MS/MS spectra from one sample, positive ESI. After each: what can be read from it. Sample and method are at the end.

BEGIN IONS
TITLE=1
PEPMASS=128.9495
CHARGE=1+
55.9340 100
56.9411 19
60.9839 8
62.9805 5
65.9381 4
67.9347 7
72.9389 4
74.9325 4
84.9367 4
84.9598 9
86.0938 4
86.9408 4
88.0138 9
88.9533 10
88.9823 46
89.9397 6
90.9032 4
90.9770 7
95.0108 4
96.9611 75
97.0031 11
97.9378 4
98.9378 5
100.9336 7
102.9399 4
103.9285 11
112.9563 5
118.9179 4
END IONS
Reads as inorganic or metal-containing ion. (p = 0.80). RT 19.1 min.

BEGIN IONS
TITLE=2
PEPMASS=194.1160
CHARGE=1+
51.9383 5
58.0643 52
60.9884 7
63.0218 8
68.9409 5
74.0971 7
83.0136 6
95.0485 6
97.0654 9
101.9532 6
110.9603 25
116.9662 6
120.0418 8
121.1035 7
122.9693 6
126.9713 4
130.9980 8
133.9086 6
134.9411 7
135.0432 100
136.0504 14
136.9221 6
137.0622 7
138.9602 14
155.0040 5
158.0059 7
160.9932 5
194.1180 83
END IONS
Ion C11H16NO2+, likely [M+H]+ of C11H15NO2; structure open. (p = 0.79). RT 20.5 min.
Assigned peaks: m/z 58.0643 C3H8N+; m/z 63.0218 C5H3+; m/z 74.0971 C4H12N+; m/z 83.0136 C4H3O2+; m/z 95.0485 C6H7O+; m/z 97.0654 C6H9O+; m/z 135.0432 C8H7O2+; m/z 136.0504 C8H8O2+•; m/z 194.1180 C11H16NO2+ (precursor)

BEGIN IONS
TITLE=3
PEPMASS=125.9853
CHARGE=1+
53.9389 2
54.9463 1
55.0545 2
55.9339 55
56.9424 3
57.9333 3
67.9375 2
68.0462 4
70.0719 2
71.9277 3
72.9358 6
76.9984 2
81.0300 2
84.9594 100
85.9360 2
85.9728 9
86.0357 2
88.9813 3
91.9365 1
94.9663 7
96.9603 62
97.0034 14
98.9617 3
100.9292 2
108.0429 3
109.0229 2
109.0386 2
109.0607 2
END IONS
Reads as inorganic or metal-containing ion. (p = 0.80). RT 18.8 min.

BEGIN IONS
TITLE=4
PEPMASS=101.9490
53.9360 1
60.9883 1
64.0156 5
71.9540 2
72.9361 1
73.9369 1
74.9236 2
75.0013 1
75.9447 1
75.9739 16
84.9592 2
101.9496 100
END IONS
Reads as inorganic or metal-containing ion. (p = 0.80). RT 21.1 min.

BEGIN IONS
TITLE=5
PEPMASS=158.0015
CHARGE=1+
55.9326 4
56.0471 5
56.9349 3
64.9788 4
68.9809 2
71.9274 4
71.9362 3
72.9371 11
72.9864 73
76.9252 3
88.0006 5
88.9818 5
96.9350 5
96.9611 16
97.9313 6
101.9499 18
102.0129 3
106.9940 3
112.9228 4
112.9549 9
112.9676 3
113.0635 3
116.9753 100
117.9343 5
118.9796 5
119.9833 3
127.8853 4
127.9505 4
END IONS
Reads as inorganic or metal-containing ion. (p = 0.80). RT 20.6 min.

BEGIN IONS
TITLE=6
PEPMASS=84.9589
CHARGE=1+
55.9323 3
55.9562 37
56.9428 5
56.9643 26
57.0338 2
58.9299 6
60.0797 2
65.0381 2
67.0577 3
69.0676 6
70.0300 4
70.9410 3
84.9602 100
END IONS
Reads as inorganic or metal-containing ion. (p = 0.80). RT 21.1 min.

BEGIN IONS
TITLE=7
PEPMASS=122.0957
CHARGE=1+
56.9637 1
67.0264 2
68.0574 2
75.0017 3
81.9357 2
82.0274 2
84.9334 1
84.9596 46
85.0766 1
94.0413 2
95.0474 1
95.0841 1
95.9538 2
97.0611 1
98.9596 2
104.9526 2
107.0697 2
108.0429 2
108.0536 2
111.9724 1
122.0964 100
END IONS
Best ion formula, uncertain: C8H12N+. RT 18.9 min.

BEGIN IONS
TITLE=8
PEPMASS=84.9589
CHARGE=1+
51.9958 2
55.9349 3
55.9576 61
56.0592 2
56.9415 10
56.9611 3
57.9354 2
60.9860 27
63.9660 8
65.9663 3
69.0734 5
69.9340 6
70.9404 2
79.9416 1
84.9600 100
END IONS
Reads as inorganic or metal-containing ion. (p = 0.80). RT 20.6 min.

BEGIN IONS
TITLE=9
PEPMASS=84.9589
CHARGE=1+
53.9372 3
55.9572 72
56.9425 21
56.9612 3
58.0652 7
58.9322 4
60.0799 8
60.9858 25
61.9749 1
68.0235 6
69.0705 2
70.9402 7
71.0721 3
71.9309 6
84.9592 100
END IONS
Reads as inorganic or metal-containing ion. (p = 0.80). RT 20.1 min.

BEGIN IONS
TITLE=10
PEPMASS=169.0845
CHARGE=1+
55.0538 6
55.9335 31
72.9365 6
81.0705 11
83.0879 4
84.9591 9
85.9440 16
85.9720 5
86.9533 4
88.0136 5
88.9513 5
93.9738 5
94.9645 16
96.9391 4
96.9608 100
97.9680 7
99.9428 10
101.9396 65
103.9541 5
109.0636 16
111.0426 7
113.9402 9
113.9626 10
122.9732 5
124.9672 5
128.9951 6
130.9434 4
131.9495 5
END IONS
Best ion formula, uncertain: C9H13O3+. Much of the strong signal is not assigned to this ion. RT 18.7 min.

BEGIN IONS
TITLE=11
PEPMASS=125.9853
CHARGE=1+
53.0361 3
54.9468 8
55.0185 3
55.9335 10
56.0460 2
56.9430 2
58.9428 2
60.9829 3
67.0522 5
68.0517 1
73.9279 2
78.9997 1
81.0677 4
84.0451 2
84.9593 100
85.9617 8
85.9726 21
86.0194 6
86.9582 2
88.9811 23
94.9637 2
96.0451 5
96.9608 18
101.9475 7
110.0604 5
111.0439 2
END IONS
Reads as inorganic or metal-containing ion. (p = 0.80). RT 21.6 min.

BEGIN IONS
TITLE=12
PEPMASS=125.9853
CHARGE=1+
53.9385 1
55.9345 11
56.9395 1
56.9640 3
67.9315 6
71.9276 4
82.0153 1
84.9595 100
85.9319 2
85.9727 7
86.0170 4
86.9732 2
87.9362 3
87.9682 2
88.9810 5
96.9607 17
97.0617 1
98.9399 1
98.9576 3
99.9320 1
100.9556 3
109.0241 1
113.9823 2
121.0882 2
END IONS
Reads as inorganic or metal-containing ion. (p = 0.80). RT 21.0 min.

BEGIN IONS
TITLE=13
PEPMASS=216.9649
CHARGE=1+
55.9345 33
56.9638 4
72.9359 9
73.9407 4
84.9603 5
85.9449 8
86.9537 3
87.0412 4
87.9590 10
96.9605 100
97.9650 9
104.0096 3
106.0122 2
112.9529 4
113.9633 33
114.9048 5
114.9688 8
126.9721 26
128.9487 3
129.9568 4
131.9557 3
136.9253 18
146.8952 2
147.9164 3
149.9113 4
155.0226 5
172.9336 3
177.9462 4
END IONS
Reads as inorganic or metal-containing ion. (p = 0.80). RT 19.6 min.

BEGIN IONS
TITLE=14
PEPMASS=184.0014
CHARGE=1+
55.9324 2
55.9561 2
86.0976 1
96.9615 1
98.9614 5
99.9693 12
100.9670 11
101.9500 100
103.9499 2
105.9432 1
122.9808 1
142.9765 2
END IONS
Reads as inorganic or metal-containing ion. (p = 0.80). RT 19.1 min.

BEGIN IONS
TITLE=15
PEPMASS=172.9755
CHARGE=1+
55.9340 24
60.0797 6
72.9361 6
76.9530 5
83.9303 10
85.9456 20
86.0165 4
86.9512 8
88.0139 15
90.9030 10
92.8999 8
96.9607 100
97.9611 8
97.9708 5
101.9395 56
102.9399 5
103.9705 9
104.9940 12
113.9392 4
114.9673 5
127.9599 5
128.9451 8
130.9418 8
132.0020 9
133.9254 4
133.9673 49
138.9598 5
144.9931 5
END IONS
Reads as inorganic or metal-containing ion. (p = 0.80). RT 20.6 min.

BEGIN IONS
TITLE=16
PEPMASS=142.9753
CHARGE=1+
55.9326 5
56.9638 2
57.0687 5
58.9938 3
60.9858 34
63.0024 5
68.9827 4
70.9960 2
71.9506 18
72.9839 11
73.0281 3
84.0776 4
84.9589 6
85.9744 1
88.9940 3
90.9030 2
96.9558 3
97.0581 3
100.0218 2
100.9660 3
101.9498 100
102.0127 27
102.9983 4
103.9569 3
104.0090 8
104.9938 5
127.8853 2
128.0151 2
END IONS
Reads as inorganic or metal-containing ion. (p = 0.80). RT 21.9 min.

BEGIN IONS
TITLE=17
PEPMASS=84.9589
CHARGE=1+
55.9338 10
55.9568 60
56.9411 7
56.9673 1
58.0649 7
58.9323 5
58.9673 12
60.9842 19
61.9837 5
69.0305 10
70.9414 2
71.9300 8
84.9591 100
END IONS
Reads as inorganic or metal-containing ion. (p = 0.80). RT 21.7 min.

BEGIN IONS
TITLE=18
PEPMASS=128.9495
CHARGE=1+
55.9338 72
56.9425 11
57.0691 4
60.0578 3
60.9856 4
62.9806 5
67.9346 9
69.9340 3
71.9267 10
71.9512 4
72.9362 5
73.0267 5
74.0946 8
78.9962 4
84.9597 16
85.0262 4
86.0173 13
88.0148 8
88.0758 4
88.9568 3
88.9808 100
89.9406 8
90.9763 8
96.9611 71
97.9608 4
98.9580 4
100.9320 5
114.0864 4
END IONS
Reads as inorganic or metal-containing ion. (p = 0.80). RT 20.2 min.

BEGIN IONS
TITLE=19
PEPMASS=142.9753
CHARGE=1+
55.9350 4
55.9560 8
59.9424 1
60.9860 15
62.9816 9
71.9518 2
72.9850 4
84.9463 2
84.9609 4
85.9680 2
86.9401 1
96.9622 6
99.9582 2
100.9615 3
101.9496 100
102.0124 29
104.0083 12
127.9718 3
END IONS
Reads as inorganic or metal-containing ion. (p = 0.80). RT 21.4 min.

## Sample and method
Source given for the study: Homo sapiens
Instrument: 6545 Q-TOF LC/MS
Project: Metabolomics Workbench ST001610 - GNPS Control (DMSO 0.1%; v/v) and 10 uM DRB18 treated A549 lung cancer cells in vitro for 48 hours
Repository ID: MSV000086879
